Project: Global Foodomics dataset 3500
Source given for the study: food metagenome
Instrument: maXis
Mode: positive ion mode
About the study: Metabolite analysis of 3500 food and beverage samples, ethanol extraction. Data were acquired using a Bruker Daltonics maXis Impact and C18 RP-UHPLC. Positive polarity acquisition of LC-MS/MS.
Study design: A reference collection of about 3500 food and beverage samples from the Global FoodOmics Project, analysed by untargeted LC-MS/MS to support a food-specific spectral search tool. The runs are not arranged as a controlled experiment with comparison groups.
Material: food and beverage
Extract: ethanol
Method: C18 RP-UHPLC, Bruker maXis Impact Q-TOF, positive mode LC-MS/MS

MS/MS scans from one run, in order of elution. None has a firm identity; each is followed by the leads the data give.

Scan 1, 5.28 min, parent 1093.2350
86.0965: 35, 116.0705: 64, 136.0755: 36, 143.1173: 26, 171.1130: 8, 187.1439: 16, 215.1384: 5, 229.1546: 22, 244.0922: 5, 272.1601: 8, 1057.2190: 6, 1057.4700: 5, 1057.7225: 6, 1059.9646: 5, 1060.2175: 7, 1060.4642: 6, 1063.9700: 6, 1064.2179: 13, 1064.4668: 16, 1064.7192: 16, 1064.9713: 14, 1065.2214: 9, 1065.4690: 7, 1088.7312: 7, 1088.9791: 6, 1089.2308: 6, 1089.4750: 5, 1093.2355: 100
Small ions: 136.0755 C8H10NO+, 116.0705 C5H10NO2+, 86.0965 C5H12N+. Formula: undetermined. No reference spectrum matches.

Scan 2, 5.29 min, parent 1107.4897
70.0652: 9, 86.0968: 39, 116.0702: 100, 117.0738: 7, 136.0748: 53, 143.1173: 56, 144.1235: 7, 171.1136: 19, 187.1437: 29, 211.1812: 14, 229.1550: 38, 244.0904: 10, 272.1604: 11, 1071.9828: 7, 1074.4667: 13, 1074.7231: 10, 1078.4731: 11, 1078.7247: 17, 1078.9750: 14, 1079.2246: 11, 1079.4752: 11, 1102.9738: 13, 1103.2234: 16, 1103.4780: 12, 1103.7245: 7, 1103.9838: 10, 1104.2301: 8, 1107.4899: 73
Small ions: 116.0702 C5H10NO2+, 86.0968 C5H12N+, 70.0652 C4H8N+. Formula: undetermined. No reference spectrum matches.

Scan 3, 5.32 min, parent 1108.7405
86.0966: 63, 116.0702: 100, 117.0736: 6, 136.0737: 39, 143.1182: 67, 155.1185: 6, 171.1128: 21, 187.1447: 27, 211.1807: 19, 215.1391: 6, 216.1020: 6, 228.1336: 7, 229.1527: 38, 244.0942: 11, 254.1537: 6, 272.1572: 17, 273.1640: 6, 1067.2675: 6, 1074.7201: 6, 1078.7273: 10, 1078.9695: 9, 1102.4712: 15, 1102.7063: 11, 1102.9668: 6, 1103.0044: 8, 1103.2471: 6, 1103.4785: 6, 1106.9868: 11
Mass differences fit CH2O to 1078.7273. Small ions: 171.1128 C8H15N2O2+, 143.1182 C7H15N2O+, 116.0702 C5H10NO2+, 86.0966 C5H12N+. Formula: undetermined. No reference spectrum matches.

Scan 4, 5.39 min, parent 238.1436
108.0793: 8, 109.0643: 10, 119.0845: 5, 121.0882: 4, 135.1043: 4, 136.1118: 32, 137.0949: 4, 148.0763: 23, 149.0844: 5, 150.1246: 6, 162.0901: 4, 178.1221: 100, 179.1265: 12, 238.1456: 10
C13H20NO3+; most likely C13H19NO3 as [M+H]+. No structure assigned.
Peak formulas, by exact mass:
  238.1456 precursor
  178.1221 C11H16NO+
  148.0763 C9H10NO+
  137.0949 C9H13O+
  136.1118 C9H14N+
  119.0845 C9H11+
  109.0643 C7H9O+

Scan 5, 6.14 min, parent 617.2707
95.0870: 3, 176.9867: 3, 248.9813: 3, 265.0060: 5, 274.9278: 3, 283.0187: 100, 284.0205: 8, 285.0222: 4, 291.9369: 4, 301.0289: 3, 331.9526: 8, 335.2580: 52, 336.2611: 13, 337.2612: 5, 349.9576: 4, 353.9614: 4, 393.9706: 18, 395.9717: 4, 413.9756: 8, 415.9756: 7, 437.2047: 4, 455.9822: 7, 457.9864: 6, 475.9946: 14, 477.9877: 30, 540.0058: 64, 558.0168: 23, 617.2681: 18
C27H47NaO12P+; most likely C27H47O12P as [M+Na]+. No structure assigned.

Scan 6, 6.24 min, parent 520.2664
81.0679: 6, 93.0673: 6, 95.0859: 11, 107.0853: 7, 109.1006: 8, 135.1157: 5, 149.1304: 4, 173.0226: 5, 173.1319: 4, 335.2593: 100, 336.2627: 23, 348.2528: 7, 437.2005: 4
Likely the lipid LPS 18:3 (C24H42NO9P, [M+H]+).
Peak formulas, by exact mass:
  348.2528 C21H34NO3+
  135.1157 C10H15+
  109.1006 C8H13+
  107.0853 C8H11+
  95.0859 C7H11+

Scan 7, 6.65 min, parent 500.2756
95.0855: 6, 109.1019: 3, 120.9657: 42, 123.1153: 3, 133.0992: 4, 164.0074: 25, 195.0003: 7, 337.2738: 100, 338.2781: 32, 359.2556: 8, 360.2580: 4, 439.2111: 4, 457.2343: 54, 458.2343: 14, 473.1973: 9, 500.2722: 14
The ion is C23H44NNaO7P+. A better scan would help confirm this.

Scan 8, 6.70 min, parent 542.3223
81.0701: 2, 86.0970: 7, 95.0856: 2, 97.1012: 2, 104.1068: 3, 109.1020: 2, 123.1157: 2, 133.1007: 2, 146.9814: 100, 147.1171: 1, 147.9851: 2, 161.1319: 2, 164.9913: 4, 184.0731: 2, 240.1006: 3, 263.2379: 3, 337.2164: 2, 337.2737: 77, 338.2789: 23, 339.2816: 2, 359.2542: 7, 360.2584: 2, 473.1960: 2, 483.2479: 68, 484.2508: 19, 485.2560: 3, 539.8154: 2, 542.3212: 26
C26H50NNaO7P+; most likely C26H50NO7P as [M+Na]+. No structure assigned. Likely class: Glycerophospholipids.
Peak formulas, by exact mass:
  542.3212 precursor
  483.2479 C23H41NaO7P+
  359.2542 C21H36NaO3+
  337.2737 C21H37O3+
  146.9814 C2H5NaO4P+
  86.0970 C5H12N+

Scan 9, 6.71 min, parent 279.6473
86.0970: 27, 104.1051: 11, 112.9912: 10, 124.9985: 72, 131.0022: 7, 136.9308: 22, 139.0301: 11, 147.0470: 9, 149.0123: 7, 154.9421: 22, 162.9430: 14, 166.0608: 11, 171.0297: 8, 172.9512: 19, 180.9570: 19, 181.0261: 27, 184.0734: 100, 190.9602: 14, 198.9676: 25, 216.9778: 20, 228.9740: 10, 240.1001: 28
Reads as inorganic or metal-containing ion. A better scan would help confirm this.

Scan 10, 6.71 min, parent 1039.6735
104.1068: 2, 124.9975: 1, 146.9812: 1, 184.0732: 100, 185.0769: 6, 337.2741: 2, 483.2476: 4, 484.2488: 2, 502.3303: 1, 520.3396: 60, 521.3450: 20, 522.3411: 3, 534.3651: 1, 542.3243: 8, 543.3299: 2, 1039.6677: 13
Ion formula probably C52H101N2O14P2+. Likely class: Glycerophospholipids.
Peak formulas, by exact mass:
  1039.6677 precursor
  184.0732 C5H15NO4P+

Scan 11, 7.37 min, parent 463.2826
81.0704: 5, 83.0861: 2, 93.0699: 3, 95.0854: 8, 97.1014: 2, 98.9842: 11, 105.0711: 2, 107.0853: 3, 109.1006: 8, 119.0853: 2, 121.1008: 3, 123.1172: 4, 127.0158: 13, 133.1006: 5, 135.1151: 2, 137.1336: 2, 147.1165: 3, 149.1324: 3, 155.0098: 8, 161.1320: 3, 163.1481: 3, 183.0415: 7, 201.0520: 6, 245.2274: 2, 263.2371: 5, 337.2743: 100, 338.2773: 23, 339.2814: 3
[M+H]+ of C23H43O7P; a weak lead is CCCCCC=CCC=CCCCCCCCC(=O)OCC(O)COP(=O)(O)OCC or something close to it. Likely class: Glycerophospholipids.
Structure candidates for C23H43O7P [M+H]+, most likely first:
  CCCCCC=CCC=CCCCCCCCC(=O)OCC(O)COP(=O)(O)OCC, p=41%
  CCCCCC=CCC=CCCCCCCCC(=O)OC(CO)COP(=O)(O)OCC (in silico), p=5%
  none of these, p=54%
Peak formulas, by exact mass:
  337.2743 C21H37O3+
  263.2371 C18H31O+
  201.0520 C5H14O6P+
  183.0415 C5H12O5P+
  155.0098 C3H8O5P+
  133.1006 C10H13+
  127.0158 C2H8O4P+
  109.1006 C8H13+
  98.9842 H4O4P+
  95.0854 C7H11+
  81.0704 C6H9+

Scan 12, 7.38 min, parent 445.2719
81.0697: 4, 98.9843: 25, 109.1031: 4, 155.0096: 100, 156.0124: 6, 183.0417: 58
Ion formula probably C23H42O6P+. This ion alone may not settle the call.
Peak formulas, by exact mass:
  183.0417 C5H12O5P+
  155.0096 C3H8O5P+
  98.9843 H4O4P+
  81.0697 C6H9+

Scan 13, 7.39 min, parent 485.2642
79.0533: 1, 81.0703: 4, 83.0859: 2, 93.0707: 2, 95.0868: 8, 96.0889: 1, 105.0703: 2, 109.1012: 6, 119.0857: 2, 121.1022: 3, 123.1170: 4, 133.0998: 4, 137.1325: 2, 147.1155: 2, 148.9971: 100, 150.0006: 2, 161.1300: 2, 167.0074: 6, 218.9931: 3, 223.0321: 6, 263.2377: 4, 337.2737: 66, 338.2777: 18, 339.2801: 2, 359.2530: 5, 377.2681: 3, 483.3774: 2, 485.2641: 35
[M+Na]+ of C23H43O7P; a weak lead is CCCCCC=CCC=CCCCCCCCC(=O)OCC(O)COP(=O)(O)OCC or something close to it. Likely class: Glycerophospholipids.
Structure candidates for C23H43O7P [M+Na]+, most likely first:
  CCCCCC=CCC=CCCCCCCCC(=O)OCC(O)COP(=O)(O)OCC, p=35%
  CCCCCC=CCC=CCCCCCCCC(=O)OCC(O)COP(=O)(OC)OC (in silico), p=7%
  none of these, p=58%
Peak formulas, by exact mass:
  485.2641 precursor
  337.2737 C21H37O3+
  167.0074 C2H9NaO5P+
  148.9971 C2H7NaO4P+
  109.1012 C8H13+
  81.0703 C6H9+

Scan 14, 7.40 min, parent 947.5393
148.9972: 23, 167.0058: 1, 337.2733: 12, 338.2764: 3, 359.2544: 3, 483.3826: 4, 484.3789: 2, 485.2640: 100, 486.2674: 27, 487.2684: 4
Ion formula probably C46H86NaO14P2+.
Peak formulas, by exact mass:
  337.2733 C21H37O3+
  148.9972 C2H7NaO4P+

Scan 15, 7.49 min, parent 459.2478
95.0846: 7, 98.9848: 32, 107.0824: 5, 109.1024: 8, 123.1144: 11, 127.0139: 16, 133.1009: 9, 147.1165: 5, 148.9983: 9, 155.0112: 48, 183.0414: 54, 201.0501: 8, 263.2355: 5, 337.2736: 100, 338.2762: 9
The ion is C21H41NaO7P+. A better scan would help confirm this.

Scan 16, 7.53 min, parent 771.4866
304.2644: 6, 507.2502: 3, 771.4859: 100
Ion formula probably C39H72NaO13+. This ion alone may not settle the call.

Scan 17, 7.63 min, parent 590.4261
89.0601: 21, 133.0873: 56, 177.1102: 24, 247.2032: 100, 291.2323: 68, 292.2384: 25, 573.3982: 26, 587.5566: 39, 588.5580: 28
The ion is C31H60NO9+. A better scan would help confirm this.

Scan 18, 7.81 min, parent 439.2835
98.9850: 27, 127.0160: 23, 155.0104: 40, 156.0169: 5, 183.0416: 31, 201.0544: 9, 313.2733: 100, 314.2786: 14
[M+H]+ of C21H43O7P; a weak lead is CCCCCCCCCCCCCCCC(=O)OCC(O)COP(=O)(O)OCC or something close to it. Likely class: Glycerophospholipids.
Structure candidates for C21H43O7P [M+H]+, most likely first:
  CCCCCCCCCCCCCCCC(=O)OCC(O)COP(=O)(O)OCC, p=69%
  CCCCCCCCCCCCCCCC(=O)OCC(O)COP(=O)(OC)OC, p=7%
  none of these, p=24%
Peak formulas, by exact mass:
  313.2733 C19H37O3+
  183.0416 C5H12O5P+
  155.0104 C3H8O5P+
  127.0160 C2H8O4P+
  98.9850 H4O4P+

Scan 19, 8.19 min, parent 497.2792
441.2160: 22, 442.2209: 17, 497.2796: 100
[M+Na]+ of C28H43O4P; best candidate, uncertain: bis(2,4-ditert-butylphenyl) hydrogen phosphate, CC(C)(C)c1ccc(OP(=O)(O)Oc2ccc(C(C)(C)C)cc2C(C)(C)C)c(C(C)(C)C)c1. Likely class: Organic phosphoric acids and derivatives. This ion alone may not settle the call.
Peak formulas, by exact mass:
  497.2796 precursor
  441.2160 C24H35NaO4P+
